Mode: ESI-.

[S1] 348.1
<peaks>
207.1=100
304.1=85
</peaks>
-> [M-H]- of C16H19N3O4S; a weak lead is Ampicillin, CC1(C)SC2C(NC(=O)C(N)c3ccccc3)C(=O)N2C1C(=O)O or something close to it. Estimated probability 0.64. RT = 30.7 min Collision energy 35.
Chance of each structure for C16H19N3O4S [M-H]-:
32% Ampicillin, CC1(C)SC2C(NC(=O)C(N)c3ccccc3)C(=O)N2C1C(=O)O
3% Penicillin T, CC1(C)SC2C(NC(=O)Cc3ccc(N)cc3)C(=O)N2C1C(=O)O
65% not listed

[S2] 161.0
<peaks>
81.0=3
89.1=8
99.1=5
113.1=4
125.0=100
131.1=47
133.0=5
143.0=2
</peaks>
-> Best ion formula, uncertain: C6H3Cl2O-. Possibly formed in the source. RT = 30.7 min Collision energy 35.

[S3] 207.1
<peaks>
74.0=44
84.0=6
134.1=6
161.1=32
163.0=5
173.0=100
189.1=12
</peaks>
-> Best ion formula, uncertain: C10H11N2OS-. Possibly formed in the source. RT = 30.8 min Collision energy 35.

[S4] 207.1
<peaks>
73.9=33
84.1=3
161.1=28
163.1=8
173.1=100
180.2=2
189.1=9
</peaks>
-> Best ion formula, uncertain: C10H11N2OS-. Possibly formed in the source. RT = 30.8 min Collision energy 35.

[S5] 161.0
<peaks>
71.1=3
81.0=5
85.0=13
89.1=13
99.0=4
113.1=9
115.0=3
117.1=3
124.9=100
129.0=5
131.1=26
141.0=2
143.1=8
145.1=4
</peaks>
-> Best ion formula, uncertain: C6H3Cl2O-. Possibly formed in the source. RT = 30.8 min Collision energy 35.

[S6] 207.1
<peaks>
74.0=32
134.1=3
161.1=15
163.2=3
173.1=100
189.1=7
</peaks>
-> Best ion formula, uncertain: C10H11N2OS-. Possibly formed in the source. RT = 30.8 min Collision energy 35.

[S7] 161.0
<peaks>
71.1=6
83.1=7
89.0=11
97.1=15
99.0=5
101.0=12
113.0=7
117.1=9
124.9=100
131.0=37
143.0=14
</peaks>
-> Best ion formula, uncertain: C6H3Cl2O-. Possibly formed in the source. RT = 30.8 min Collision energy 35.

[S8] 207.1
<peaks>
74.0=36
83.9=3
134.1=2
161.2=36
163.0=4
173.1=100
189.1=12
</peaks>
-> Best ion formula, uncertain: C10H11N2OS-. Possibly formed in the source. RT = 30.8 min Collision energy 35.

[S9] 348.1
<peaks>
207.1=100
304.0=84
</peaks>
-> Best ion formula, uncertain: C16H18N3O4S-. This scan alone may not settle the call. RT = 30.9 min Collision energy 35.

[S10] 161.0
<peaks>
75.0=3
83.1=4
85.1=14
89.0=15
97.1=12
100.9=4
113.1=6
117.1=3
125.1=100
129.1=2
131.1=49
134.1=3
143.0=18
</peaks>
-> Best ion formula, uncertain: C6H3Cl2O-. Possibly formed in the source. RT = 30.9 min Collision energy 35.

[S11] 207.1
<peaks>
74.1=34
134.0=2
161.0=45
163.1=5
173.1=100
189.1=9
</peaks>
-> Best ion formula, uncertain: C10H11N2OS-. Possibly formed in the source. RT = 30.9 min Collision energy 35.

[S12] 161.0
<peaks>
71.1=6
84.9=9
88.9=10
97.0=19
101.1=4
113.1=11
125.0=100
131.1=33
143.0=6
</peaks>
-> Best ion formula, uncertain: C6H3Cl2O-. Possibly formed in the source. RT = 30.9 min Collision energy 35.

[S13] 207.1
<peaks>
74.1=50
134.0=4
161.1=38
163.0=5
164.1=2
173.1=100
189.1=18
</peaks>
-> Best ion formula, uncertain: C10H11N2OS-. Possibly formed in the source. RT = 30.9 min Collision energy 35.

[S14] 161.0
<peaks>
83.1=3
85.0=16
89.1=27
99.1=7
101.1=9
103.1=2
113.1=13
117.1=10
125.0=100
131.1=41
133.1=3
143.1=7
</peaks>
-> Best ion formula, uncertain: C6H3Cl2O-. Possibly formed in the source. RT = 30.9 min Collision energy 35.

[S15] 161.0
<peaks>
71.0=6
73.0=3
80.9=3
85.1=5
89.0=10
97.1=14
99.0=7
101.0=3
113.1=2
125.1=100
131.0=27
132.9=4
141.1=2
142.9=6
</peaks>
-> Best ion formula, uncertain: C6H3Cl2O-. Possibly formed in the source. RT = 31.0 min Collision energy 35.

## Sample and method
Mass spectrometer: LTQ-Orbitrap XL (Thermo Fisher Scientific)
Sample metadata: a blank or control run
Project: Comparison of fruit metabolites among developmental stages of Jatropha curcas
